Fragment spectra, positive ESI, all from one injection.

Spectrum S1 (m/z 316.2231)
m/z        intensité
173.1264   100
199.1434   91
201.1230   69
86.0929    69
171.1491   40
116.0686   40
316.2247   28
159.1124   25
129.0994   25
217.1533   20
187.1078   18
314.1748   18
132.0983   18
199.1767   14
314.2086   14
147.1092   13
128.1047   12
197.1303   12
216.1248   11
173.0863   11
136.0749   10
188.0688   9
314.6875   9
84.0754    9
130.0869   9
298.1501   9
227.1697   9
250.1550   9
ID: Best ion formula, uncertain: C15H30N3O4+. A better scan would help confirm this. Retention 2.1 min.

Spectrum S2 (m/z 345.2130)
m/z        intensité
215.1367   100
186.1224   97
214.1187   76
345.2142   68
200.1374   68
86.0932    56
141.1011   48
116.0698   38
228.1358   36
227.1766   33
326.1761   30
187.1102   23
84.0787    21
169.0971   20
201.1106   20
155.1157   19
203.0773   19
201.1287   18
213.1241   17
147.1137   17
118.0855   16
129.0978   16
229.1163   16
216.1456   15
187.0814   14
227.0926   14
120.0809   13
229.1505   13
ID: Small ions: 118.0855 C5H12NO2+, 116.0698 C5H10NO2+. Retention 2.1 min.

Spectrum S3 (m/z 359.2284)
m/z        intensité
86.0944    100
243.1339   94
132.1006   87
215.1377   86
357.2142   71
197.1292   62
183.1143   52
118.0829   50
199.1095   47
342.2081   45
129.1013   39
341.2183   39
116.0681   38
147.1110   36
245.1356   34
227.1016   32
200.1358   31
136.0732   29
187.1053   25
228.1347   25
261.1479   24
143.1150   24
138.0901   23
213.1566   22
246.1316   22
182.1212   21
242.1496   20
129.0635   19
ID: The ion is C16H31N4O5+. A better scan would help confirm this. Retention 2.1 min.

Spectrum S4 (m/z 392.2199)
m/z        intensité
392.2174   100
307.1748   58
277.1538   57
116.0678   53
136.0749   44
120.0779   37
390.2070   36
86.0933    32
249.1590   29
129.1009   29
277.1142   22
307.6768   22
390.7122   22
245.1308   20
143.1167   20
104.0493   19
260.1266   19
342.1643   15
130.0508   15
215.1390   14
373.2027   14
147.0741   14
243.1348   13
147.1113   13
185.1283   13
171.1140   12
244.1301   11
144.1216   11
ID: Small ions: 147.1113 C6H15N2O2+, 136.0749 C8H10NO+, 104.0493 C7H6N+. Commonly read as 136.0749 (tyrosine immonium), though other structures fit. Retention 2.1 min.

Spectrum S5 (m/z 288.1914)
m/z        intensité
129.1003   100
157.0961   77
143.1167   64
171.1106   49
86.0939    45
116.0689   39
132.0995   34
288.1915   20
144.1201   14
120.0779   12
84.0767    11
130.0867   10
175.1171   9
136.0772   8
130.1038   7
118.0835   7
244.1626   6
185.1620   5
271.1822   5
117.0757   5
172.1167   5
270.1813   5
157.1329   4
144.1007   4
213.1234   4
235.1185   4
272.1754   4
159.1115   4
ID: Best ion formula, uncertain: C13H26N3O4+. A better scan would help confirm this. Retention 2.1 min.

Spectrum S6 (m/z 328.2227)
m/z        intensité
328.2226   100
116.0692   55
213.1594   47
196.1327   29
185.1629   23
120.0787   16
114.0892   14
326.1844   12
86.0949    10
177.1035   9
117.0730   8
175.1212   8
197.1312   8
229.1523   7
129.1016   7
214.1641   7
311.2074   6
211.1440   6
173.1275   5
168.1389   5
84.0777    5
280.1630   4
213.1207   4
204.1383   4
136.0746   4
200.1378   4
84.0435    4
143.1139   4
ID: Likely formula C16H29N3O4 ([M+H]+, ion C16H30N3O4+). A better scan would help confirm this. Retention 2.1 min.
Structure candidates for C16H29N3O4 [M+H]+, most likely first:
  Ile-Val-Pro, CCC(C)C(N)C(=O)NC(C(=O)N1CCCC1C(=O)O)C(C)C 0.06
  Val-Leu-Pro, CC(C)CC(NC(=O)C(N)C(C)C)C(=O)N1CCCC1C(=O)O 0.03
  Leu-Val-Pro, CC(C)CC(N)C(=O)NC(C(=O)N1CCCC1C(=O)O)C(C)C 0.03
  none of these 0.88

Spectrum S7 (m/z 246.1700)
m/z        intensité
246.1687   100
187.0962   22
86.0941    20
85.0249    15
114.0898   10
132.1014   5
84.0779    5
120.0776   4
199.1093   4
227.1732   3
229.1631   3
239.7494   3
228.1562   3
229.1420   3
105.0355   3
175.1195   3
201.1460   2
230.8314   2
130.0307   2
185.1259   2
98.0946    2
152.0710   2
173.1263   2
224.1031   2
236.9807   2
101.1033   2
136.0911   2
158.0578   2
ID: Precursor loses NH3 to 229.1420, C3H9N to 187.0962. Main product ions: 229.1420 C12H21O4+, 132.1014 C6H14NO2+, 114.0898 C6H12NO+. The ion is C12H24NO4+. Retention 2.1 min.

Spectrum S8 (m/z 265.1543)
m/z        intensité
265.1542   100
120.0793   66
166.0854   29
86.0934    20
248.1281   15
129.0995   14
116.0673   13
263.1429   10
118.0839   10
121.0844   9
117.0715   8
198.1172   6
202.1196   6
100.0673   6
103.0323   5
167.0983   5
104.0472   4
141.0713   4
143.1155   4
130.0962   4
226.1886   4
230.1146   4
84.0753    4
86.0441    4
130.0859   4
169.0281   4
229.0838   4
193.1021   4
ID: Likely formula C14H20N2O3 ([M+H]+, ion C14H21N2O3+). Retention 2.1 min.

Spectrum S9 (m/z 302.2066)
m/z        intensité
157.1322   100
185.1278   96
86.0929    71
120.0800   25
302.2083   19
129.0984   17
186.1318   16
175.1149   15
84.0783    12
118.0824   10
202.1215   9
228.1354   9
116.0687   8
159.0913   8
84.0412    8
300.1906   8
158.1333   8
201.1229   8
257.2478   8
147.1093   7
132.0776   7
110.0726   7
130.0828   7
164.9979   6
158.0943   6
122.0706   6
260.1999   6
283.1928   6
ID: Likely formula C14H27N3O4 ([M+H]+, ion C14H28N3O4+). A better scan would help confirm this. Retention 2.2 min.
Structure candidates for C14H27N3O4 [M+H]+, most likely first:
  Ala-Leu-Val, CC(C)CC(NC(=O)C(C)N)C(=O)NC(C(=O)O)C(C)C 0.16
  Ala-Ile-Val, CCC(C)C(NC(=O)C(C)N)C(=O)NC(C(=O)O)C(C)C 0.08
  Ala-Val-Leu, CC(C)CC(NC(=O)C(NC(=O)C(C)N)C(C)C)C(=O)O 0.03
  none of these 0.73

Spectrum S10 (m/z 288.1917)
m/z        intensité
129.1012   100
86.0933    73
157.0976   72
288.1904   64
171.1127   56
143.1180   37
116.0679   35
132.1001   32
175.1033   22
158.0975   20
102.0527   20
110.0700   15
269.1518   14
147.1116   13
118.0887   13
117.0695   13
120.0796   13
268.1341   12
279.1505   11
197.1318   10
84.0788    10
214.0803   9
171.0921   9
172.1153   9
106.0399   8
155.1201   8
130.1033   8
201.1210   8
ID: The ion is C13H26N3O4+. A better scan would help confirm this. Retention 2.2 min.

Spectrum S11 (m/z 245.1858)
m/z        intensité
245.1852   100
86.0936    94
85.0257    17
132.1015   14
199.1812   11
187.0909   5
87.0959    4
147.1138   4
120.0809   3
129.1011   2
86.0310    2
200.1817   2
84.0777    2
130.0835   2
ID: The ion is C12H25N2O3+. A better scan would help confirm this. Retention 2.2 min.

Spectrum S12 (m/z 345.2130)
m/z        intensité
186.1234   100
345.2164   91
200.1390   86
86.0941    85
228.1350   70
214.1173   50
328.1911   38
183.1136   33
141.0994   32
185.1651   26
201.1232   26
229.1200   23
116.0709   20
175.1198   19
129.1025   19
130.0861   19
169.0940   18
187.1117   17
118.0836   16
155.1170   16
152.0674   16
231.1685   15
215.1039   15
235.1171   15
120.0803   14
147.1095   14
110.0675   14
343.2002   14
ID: Small ions: 155.1170 C8H15N2O+, 130.0861 C6H12NO2+, 120.0803 C8H10N+. Retention 2.2 min.

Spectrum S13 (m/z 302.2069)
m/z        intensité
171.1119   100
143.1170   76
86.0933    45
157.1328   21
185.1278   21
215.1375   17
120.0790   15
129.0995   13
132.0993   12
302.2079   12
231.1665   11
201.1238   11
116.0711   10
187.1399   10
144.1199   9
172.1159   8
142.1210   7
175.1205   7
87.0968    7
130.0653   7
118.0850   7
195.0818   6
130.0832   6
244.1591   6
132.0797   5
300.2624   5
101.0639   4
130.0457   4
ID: Best ion formula, uncertain: C14H28N3O4+. A better scan would help confirm this. Retention 2.2 min.
Structure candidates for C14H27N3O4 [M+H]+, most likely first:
  Gly-Leu-Ile, CCC(C)C(NC(=O)C(CC(C)C)NC(=O)CN)C(=O)O 0.10
  Gly-Ile-Ile, CCC(C)C(NC(=O)C(NC(=O)CN)C(C)CC)C(=O)O 0.07
  Gly-Ile-Leu, CCC(C)C(NC(=O)CN)C(=O)NC(CC(C)C)C(=O)O 0.06
  Gly-Leu-Leu, CC(C)CC(NC(=O)C(CC(C)C)NC(=O)CN)C(=O)O 0.05
  Ala-Val-Leu, CC(C)CC(NC(=O)C(NC(=O)C(C)N)C(C)C)C(=O)O 0.04
  none of these 0.68

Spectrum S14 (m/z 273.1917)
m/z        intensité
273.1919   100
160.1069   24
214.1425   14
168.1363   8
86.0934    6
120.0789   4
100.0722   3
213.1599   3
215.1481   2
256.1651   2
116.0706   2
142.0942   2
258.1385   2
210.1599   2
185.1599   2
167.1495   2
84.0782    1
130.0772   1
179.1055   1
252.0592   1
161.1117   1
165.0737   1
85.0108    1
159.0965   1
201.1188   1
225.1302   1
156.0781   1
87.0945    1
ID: Likely formula C12H24N4O3 ([M+H]+, ion C12H25N4O3+). Class: Carboxylic acids and derivatives. A better scan would help confirm this. Retention 2.2 min.
Structure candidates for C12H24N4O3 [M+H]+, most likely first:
  CCC(C)C(NC(=O)CCCCNC(=N)N)C(=O)O (in silico) 0.11
  CC(C)CC(NC(=O)CCCCNC(=N)N)C(=O)O (in silico) 0.07
  none of these 0.82

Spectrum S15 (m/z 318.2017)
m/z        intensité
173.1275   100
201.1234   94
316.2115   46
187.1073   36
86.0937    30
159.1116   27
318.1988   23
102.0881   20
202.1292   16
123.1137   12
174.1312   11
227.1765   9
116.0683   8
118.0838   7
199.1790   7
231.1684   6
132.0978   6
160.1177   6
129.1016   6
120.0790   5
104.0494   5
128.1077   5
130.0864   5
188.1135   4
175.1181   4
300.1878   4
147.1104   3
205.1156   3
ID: The ion is C14H28N3O5+. A better scan would help confirm this. Retention 2.2 min.

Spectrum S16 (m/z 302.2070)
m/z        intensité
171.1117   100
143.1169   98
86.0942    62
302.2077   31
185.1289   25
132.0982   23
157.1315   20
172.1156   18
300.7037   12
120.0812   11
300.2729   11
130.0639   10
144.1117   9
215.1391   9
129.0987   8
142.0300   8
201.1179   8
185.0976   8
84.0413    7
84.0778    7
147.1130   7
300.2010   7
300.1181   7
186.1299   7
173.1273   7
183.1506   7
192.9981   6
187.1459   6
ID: Best ion formula, uncertain: C14H28N3O4+. A better scan would help confirm this. Retention 2.2 min.
Structure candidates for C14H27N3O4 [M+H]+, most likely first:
  Gly-Leu-Ile, CCC(C)C(NC(=O)C(CC(C)C)NC(=O)CN)C(=O)O 0.10
  Gly-Ile-Ile, CCC(C)C(NC(=O)C(NC(=O)CN)C(C)CC)C(=O)O 0.07
  Gly-Ile-Leu, CCC(C)C(NC(=O)CN)C(=O)NC(CC(C)C)C(=O)O 0.06
  Gly-Leu-Leu, CC(C)CC(NC(=O)C(CC(C)C)NC(=O)CN)C(=O)O 0.05
  Ala-Val-Leu, CC(C)CC(NC(=O)C(NC(=O)C(C)N)C(C)C)C(=O)O 0.04
  none of these 0.68

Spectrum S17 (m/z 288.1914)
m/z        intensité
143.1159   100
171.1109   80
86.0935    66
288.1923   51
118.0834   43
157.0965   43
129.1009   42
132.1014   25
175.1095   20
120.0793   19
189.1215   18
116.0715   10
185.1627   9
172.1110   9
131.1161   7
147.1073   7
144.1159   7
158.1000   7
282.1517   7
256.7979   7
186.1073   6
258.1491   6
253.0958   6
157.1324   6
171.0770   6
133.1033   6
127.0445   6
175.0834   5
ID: Small ions: 157.1324 C8H17N2O+, 157.0965 C7H13N2O2+, 132.1014 C6H14NO2+, 120.0793 C8H10N+. Commonly read as 120.0793 (phenylalanine immonium), though other structures fit. Retention 2.2 min.

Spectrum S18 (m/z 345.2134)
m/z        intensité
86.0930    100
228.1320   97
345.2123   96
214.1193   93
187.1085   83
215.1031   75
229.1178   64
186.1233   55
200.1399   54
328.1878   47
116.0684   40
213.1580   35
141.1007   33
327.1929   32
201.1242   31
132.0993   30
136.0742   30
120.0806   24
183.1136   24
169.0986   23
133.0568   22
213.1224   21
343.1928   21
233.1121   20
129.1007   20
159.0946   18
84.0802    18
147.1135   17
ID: Likely formula C15H28N4O5 ([M+H]+, ion C15H29N4O5+). A better scan would help confirm this. Retention 2.2 min.
Structure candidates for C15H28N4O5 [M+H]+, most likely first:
  Ile-Asn-Val, CCC(C)C(N)C(=O)NC(CC(N)=O)C(=O)NC(C(=O)O)C(C)C 0.13
  Leu-Asn-Val, CC(C)CC(N)C(=O)NC(CC(N)=O)C(=O)NC(C(=O)O)C(C)C 0.08
  none of these 0.79

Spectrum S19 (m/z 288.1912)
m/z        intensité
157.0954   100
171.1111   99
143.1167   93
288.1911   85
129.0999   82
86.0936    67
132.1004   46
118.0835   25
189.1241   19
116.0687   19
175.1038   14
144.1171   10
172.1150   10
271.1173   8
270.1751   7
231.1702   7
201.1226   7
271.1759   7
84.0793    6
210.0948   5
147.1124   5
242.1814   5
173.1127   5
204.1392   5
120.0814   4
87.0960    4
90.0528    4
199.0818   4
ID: Likely formula C13H25N3O4 ([M+H]+, ion C13H26N3O4+). A better scan would help confirm this. Retention 2.2 min.
Structure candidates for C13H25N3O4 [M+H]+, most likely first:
  Gly-Ile-Val, CCC(C)C(NC(=O)CN)C(=O)NC(C(=O)O)C(C)C 0.12
  Val-Gly-Ile, CCC(C)C(NC(=O)CNC(=O)C(N)C(C)C)C(=O)O 0.07
  Gly-Val-Ile, CCC(C)C(NC(=O)C(NC(=O)CN)C(C)C)C(=O)O 0.04
  Ile-Gly-Val, CCC(C)C(N)C(=O)NCC(=O)NC(C(=O)O)C(C)C 0.03
  Val-Gly-Leu, CC(C)CC(NC(=O)CNC(=O)C(N)C(C)C)C(=O)O 0.03
  none of these 0.71

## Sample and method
Species: Mus musculus
Instrument: maXis
Preparation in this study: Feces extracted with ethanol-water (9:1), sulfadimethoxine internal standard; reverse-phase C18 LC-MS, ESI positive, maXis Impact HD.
Genotype: Iga knockout
Time: 11 months
Strain: C57Bl/6
Antibiotics: none
Extract: ethanol-water (9:1)
Method: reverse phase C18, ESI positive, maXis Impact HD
Material: feces
Treatment: high-fat diet
Health: NASH, HCC, no IgA
Project: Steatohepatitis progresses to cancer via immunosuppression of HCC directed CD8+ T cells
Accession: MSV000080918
